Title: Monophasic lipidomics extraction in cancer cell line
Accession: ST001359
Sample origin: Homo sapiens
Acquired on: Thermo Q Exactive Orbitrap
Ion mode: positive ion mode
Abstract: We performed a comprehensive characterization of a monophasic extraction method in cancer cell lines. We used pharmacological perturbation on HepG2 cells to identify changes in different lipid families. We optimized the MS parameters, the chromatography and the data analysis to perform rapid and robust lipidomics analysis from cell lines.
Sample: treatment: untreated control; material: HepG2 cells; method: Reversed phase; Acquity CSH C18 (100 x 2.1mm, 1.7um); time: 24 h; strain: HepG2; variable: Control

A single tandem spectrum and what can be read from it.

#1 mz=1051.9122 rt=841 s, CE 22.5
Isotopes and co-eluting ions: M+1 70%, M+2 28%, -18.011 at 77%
Mz 184.0734 rel 100 ion C5H15NO4P+
Call: Best ion formula, uncertain: C63H124N2O7P+.
